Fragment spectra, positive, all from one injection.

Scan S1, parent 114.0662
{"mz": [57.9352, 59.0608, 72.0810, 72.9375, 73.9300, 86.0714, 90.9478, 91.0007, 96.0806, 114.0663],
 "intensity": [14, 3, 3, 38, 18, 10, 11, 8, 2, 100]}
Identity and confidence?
Ion formula C4H8N3O+; adduct and structure open. It comes off at 9.3 min.

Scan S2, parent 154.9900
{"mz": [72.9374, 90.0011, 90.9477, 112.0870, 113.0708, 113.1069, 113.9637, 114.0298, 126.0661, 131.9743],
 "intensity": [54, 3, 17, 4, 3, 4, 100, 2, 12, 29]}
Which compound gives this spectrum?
Likely inorganic or metal-containing ion. Confidence 0.80. It comes off at 9.3 min.

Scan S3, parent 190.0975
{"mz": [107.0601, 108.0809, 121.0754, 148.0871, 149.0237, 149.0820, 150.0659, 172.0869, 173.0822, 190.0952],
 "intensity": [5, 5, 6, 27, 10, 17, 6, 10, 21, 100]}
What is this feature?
Precursor loses H2O to 172.0869, C2H2O to 148.0871. Low-mass fragments fit 172.0869 C10H10N3+, 149.0820 C7H9N4+, 148.0871 C8H10N3+, 108.0809 C7H10N+, 107.0601 C6H7N2+. It comes off at 9.3 min.

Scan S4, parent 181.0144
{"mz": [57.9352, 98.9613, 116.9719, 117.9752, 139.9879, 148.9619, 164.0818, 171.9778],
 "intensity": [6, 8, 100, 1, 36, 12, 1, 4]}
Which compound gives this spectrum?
Likely inorganic or metal-containing ion. Confidence 0.80. It comes off at 9.3 min.

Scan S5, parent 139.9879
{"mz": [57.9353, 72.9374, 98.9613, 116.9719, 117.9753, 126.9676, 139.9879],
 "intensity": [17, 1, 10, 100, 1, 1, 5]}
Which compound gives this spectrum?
Likely inorganic or metal-containing ion. Confidence 0.80. It comes off at 9.4 min.

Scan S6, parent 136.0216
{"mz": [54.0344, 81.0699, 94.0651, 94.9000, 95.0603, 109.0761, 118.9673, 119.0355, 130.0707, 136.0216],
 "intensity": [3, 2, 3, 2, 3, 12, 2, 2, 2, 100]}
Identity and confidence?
Unassigned. It comes off at 9.5 min.

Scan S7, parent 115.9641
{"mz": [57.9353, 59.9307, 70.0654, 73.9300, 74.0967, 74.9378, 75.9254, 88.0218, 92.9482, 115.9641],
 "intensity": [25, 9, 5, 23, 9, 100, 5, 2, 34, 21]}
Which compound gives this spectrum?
Likely inorganic or metal-containing ion. Confidence 0.80. It comes off at 9.5 min.

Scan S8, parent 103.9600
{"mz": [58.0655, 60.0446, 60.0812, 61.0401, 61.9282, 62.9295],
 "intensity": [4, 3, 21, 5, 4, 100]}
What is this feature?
Likely inorganic or metal-containing ion. Confidence 0.80. It comes off at 9.5 min.

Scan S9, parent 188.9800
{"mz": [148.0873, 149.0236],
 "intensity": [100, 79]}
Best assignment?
Likely inorganic or metal-containing ion. This scan alone may not settle the call. Confidence 0.70. It comes off at 9.5 min.

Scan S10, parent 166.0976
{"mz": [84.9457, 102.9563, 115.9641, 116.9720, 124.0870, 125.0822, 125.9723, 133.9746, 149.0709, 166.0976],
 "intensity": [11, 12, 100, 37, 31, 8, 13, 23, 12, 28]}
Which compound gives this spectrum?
Ion formula C8H12N3O+; adduct and structure open. This scan alone may not settle the call. Much of the strong signal is not assigned to this ion. It comes off at 9.5 min.

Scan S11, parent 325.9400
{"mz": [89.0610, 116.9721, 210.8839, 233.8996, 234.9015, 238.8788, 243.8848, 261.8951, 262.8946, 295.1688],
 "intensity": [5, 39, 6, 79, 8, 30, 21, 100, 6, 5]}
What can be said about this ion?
Likely inorganic or metal-containing ion. Confidence 0.80. It comes off at 9.5 min.

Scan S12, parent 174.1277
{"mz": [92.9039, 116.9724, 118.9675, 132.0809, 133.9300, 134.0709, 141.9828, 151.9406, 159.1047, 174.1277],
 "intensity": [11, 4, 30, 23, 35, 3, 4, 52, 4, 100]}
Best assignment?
Ion formula C12H16N+; adduct and structure open. This scan alone may not settle the call. It comes off at 9.5 min.

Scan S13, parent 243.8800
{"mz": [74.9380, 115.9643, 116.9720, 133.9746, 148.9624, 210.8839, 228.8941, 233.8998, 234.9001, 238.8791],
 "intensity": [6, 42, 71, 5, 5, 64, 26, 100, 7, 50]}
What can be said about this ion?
Likely inorganic or metal-containing ion. Confidence 0.80. It comes off at 9.6 min.

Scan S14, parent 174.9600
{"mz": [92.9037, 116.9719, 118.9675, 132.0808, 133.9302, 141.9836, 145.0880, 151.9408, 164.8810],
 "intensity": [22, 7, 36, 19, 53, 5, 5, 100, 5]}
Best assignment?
Likely inorganic or metal-containing ion. Confidence 0.80. It comes off at 9.6 min.

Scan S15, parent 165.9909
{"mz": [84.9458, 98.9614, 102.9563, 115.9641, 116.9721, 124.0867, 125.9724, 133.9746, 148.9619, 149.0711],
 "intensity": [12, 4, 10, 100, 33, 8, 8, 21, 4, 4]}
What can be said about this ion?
Likely inorganic or metal-containing ion. Confidence 0.80. It comes off at 9.6 min.

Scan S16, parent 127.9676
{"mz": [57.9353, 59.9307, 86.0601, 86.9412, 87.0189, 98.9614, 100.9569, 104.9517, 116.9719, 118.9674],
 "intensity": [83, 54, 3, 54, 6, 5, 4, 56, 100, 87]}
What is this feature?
Likely inorganic or metal-containing ion. Confidence 0.80. It comes off at 9.6 min.

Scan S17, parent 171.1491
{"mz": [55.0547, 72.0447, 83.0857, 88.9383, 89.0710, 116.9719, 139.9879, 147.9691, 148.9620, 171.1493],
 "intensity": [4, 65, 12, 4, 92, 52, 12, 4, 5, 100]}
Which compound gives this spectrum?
[M+H]+ of C9H18N2O; best candidate, uncertain: 3-Cyclohexyl-1,1-dimethylurea, CN(C)C(=O)NC1CCCCC1. Confidence 0.57. It comes off at 9.6 min.
Peaks: m/z 171.1493 C9H19N2O+ precursor; m/z 89.0710 C3H9N2O+ loss of C6H10; m/z 83.0857 C6H11+ loss of C3H8N2O; m/z 72.0447 C3H6NO+ loss of C6H13N; m/z 55.0547 C4H7+
Candidates for C9H18N2O [M+H]+, with the chance of each: 3-Cyclohexyl-1,1-dimethylurea, CN(C)C(=O)NC1CCCCC1 (57%); something else (43%)

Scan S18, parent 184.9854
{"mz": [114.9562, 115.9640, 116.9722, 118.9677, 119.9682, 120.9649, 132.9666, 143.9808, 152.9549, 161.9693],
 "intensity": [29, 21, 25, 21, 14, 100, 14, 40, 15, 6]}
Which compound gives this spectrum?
Likely inorganic or metal-containing ion. Confidence 0.80. It comes off at 9.7 min.

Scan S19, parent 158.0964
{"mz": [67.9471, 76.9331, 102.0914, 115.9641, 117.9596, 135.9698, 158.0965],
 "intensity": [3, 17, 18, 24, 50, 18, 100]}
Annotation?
Likely inorganic or metal-containing ion. Confidence 0.80. It comes off at 9.7 min.

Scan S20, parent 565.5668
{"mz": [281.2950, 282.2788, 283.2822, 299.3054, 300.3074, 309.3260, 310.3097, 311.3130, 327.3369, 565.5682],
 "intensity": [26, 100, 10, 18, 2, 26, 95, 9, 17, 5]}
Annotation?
Likely N-[2-(hexadecanoylamino)ethyl]octadecanamide, CCCCCCCCCCCCCCCCCC(=O)NCCNC(=O)CCCCCCCCCCCCCCC or a close isomer (C36H72N2O2, [M+H]+). Likely class: Fatty Acyls. Confidence 0.73. It comes off at 9.8 min.
Peaks: m/z 565.5682 C36H73N2O2+ precursor; m/z 327.3369 C20H43N2O+; m/z 310.3097 C20H40NO+; m/z 309.3260 C20H41N2+; m/z 299.3054 C18H39N2O+; m/z 282.2788 C18H36NO+; m/z 281.2950 C18H37N2+
Candidates for C36H72N2O2 [M+H]+, with the chance of each: N-[2-(hexadecanoylamino)ethyl]octadecanamide, CCCCCCCCCCCCCCCCCC(=O)NCCNC(=O)CCCCCCCCCCCCCCC (73%); something else (27%)

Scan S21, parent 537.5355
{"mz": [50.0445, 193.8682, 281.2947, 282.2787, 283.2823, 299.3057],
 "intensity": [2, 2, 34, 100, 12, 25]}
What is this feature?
Tentatively N-[2-(hexadecanoylamino)ethyl]hexadecanamide, CCCCCCCCCCCCCCCC(=O)NCCNC(=O)CCCCCCCCCCCCCCC or a related isomer (C34H68N2O2, [M+H]+). Likely class: Fatty Acyls. Confidence 0.68. It comes off at 9.8 min.
Peaks: m/z 299.3057 C18H39N2O+; m/z 282.2787 C18H36NO+; m/z 281.2947 C18H37N2+
Candidates for C34H68N2O2 [M+H]+, with the chance of each: N-[2-(hexadecanoylamino)ethyl]hexadecanamide, CCCCCCCCCCCCCCCC(=O)NCCNC(=O)CCCCCCCCCCCCCCC (68%); something else (32%)

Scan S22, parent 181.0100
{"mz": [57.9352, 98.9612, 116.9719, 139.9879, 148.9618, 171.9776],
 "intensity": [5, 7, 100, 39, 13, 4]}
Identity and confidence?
Likely inorganic or metal-containing ion. Confidence 0.80. It comes off at 9.8 min.

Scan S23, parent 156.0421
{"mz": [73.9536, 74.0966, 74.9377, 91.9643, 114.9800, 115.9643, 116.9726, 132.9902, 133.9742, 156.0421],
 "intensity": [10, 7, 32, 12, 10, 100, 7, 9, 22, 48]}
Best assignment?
Likely inorganic or metal-containing ion. Confidence 0.80. It comes off at 9.9 min.

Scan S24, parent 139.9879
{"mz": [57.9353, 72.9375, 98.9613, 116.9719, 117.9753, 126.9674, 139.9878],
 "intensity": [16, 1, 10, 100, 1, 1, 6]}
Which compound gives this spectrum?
Likely inorganic or metal-containing ion. Confidence 0.80. It comes off at 9.9 min.

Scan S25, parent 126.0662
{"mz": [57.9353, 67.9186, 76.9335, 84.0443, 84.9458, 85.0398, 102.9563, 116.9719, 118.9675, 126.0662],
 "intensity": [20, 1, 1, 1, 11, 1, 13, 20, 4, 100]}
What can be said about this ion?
Best ion formula, uncertain: C5H8N3O+. It comes off at 9.9 min.

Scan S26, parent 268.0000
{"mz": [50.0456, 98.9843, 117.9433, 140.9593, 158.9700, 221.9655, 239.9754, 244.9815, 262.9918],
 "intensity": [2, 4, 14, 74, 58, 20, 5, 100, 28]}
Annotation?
Likely inorganic or metal-containing ion. Confidence 0.80. It comes off at 10.0 min.

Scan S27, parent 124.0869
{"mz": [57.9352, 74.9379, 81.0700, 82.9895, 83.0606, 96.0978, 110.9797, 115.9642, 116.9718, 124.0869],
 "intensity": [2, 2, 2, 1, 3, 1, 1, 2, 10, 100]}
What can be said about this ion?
C6H10N3+; most likely C6H9N3 as [M+H]+. No structure assigned. It comes off at 10.0 min.

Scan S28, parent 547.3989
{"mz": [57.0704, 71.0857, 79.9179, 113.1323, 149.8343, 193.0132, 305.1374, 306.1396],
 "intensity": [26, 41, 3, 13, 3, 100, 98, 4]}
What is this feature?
C33H55O6+; most likely C33H54O6 as [M+H]+. No structure assigned. Likely class: Benzene and substituted derivatives. Confidence 1.00. It comes off at 10.1 min.
Peaks: m/z 193.0132 C9H5O5+; m/z 113.1323 C8H17+; m/z 71.0857 C5H11+; m/z 57.0704 C4H9+
Candidates for C33H54O6 [M+H]+, with the chance of each: Tris(2-ethylhexyl)trimellitate, CCCCC(CC)COC(=O)c1ccc(C(=O)OCC(CC)CCCC)c(C(=O)OCC(CC)CCCC)c1 (30%); tris(6-methylheptyl) benzene-1,2,4-tricarboxylate, CC(C)CCCCCOC(=O)c1ccc(C(=O)OCCCCCC(C)C)c(C(=O)OCCCCCC(C)C)c1 (12%); trioctyl benzene-1,2,4-tricarboxylate, CCCCCCCCOC(=O)c1ccc(C(=O)OCCCCCCCC)c(C(=O)OCCCCCCCC)c1 (11%); tris(2-ethylhexyl) benzene-1,2,3-tricarboxylate, CCCCC(CC)COC(=O)c1cccc(C(=O)OCC(CC)CCCC)c1C(=O)OCC(CC)CCCC (4%); tris(6-methylheptyl) benzene-1,2,3-tricarboxylate, CC(C)CCCCCOC(=O)c1cccc(C(=O)OCCCCCC(C)C)c1C(=O)OCCCCCC(C)C (4%); something else (39%)

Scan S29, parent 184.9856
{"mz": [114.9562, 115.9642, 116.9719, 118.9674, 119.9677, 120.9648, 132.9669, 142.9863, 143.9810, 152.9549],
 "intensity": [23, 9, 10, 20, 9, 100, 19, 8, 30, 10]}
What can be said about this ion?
Likely inorganic or metal-containing ion. Confidence 0.80. It comes off at 10.2 min.

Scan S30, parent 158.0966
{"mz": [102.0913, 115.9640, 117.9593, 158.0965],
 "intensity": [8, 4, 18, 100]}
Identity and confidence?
Likely inorganic or metal-containing ion. This scan alone may not settle the call. Confidence 0.78. It comes off at 10.3 min.

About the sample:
Organism: Mus musculus
Instrument: Q Exactive
Preparation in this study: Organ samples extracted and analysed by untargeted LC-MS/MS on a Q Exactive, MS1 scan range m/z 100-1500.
Sex: female
Material: spleen
Dataset: ABX 3D Mouse Plates 22-28
Repository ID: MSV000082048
